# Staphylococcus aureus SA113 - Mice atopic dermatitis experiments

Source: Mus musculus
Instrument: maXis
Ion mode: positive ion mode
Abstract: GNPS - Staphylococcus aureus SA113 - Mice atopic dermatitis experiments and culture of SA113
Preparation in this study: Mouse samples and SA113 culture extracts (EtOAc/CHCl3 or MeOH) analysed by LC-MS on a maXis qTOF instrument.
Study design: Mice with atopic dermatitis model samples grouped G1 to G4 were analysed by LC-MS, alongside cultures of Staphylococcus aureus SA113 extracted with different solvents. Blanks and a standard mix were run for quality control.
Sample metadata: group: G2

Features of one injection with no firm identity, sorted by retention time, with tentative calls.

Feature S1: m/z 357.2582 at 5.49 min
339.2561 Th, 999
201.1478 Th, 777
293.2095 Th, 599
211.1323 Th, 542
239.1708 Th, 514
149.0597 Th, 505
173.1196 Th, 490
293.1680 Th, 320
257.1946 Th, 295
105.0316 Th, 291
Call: Ranked ion formulas (unconfirmed): C20H37O5+, score 0.09. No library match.

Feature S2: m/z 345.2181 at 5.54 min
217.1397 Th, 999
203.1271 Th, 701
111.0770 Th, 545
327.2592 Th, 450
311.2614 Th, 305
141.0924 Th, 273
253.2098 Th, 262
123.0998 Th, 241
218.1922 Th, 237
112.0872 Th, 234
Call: No formula scored well. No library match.

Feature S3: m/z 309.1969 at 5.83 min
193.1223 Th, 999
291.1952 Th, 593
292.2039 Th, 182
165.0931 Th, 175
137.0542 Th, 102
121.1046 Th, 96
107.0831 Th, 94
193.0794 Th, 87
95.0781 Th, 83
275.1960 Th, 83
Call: Ranked ion formulas (unconfirmed): C13H29N2O6+, score 0.23. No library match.

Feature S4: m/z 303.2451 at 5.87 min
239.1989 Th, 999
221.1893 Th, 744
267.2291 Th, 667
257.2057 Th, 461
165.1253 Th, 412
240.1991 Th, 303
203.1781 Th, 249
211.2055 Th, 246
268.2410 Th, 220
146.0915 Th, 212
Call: Precursor loses C2H6O to 257.2057. No formula scored well. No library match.

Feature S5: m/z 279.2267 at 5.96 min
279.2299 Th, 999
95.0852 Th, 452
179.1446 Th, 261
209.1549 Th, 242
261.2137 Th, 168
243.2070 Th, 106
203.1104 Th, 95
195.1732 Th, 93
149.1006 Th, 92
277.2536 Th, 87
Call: Precursor loses 2 H2O to 243.2070. Ranked ion formulas (unconfirmed): C13H31N2O4+, score 0.18. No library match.

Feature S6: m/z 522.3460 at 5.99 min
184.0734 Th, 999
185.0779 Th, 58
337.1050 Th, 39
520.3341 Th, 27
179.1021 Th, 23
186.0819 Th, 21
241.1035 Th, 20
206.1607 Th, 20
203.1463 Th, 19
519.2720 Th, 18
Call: Best ion formula, uncertain: C26H53NO7P+. This scan alone may not settle the call. (p = 0.87).
Peak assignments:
  184.0734 = C5H15NO4P+

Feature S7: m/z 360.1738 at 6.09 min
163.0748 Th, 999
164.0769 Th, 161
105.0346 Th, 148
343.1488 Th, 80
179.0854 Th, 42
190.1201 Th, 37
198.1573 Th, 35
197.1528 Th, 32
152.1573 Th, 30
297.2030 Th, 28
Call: Tentatively Di(propylene glycol) dibenzoate, CC(COCC(C)OC(=O)c1ccccc1)OC(=O)c1ccccc1 (C20H22O5, [M+NH4]+). (p = 0.61).
Possible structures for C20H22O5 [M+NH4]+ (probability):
  Di(propylene glycol) dibenzoate, CC(COCC(C)OC(=O)c1ccccc1)OC(=O)c1ccccc1 (61%)
  2-(2-benzoyloxypropoxy)propyl benzoate, CC(COC(=O)c1ccccc1)OCC(C)OC(=O)c1ccccc1 (14%)
  2-(1-benzoyloxypropan-2-yloxy)propyl benzoate, CC(COC(=O)c1ccccc1)OC(C)COC(=O)c1ccccc1 (6%)
  3-(3-benzoyloxypropoxy)propyl benzoate, O=C(OCCCOCCCOC(=O)c1ccccc1)c1ccccc1 (4%)
  other (15%)
Peak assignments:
  105.0346 = C7H5O+
  163.0748 = C10H11O2+
  179.0854 = C14H11+

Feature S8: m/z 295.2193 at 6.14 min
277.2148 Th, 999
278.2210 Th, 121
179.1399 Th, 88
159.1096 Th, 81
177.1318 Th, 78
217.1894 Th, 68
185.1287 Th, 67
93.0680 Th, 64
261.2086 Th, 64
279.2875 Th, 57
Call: No formula scored well. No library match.
